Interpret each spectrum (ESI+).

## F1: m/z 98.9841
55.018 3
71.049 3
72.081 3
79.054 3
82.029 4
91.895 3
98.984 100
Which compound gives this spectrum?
Ion formula probably C2H4KO2+. Possibly formed in the source. The spectrum may be mixed. Elutes at 1545 s. CE 40.

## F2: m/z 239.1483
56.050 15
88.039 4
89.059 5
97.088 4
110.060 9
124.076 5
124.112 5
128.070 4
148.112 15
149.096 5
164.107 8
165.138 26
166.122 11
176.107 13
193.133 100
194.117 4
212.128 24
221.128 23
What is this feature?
By mass alone: 166.122 C10H16NO+, 165.138 C10H17N2+, 164.107 C10H14NO+, 110.060 C6H8NO+, 89.059 C4H9O2+, 56.050 C3H6N+. Formula: undetermined. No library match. The spectrum may be mixed. Elutes at 1546 s. CE 40.

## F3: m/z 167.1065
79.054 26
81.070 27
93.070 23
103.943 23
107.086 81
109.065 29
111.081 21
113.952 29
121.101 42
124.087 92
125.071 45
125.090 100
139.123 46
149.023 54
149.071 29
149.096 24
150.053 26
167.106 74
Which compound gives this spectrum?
The ion is C10H15O2+. The spectrum may be mixed. Elutes at 1546 s. CE 40.

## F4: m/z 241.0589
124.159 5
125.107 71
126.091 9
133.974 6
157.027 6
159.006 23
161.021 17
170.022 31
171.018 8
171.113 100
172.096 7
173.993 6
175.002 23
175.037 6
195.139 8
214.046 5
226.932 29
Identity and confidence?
Formula: undetermined. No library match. The spectrum may be mixed. Elutes at 1546 s. CE 40.

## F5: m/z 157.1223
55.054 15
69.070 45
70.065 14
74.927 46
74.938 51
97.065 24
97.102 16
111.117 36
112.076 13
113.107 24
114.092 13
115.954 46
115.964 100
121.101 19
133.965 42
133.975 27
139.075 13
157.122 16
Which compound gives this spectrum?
Mass differences fit CH2O2 to 111.117. By mass alone: 114.092 C6H12NO+, 113.107 C6H13N2+, 112.076 C6H10NO+, 111.117 C8H15+, 97.102 C7H13+, 97.065 C6H9O+, 69.070 C5H9+, 55.054 C4H7+. Formula: undetermined. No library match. The spectrum may be mixed. Elutes at 1547 s. CE 40.

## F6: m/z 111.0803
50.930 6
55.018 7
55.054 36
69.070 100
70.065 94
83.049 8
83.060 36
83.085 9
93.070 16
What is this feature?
Mass differences fit C2H2O to 69.070. By mass alone: 93.070 C7H9+, 83.085 C6H11+, 83.060 C4H7N2+, 83.049 C5H7O+, 70.065 C4H8N+, 69.070 C5H9+, 55.054 C4H7+, 55.018 C3H3O+. Formula: undetermined. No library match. The spectrum may be mixed. Elutes at 1547 s. CE 40.

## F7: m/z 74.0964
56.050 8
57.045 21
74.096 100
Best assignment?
Ion formula probably C4H12N+. The spectrum may be mixed. Elutes at 1547 s. CE 40.

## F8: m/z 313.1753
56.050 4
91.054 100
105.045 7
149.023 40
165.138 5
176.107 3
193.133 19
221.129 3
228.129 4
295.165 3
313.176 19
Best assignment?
Ranked ion formulas (unconfirmed): C15H25N2O5+ 0.96. If right, neutral C15H24N2O5, [M+H]+. Assuming C15H25N2O5+: main product ions: 193.133 C11H17N2O+, 165.138 C10H17N2+, 149.023 C8H5O3+, 105.045 C6H5N2+, 91.054 C7H7+. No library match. The spectrum may be mixed. Elutes at 1548 s. CE 40.

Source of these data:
MS platform: Thermo Q Exactive HF-X Orbitrap
Study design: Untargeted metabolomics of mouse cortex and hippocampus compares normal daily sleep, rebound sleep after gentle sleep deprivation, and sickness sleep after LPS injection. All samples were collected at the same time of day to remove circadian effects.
Method: data-dependent MS/MS, positive mode
Run type: pooled QC
Run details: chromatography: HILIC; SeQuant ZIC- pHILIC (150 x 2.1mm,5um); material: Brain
Project: Balancing brain metabolic states during sickness and recovery sleep
Repository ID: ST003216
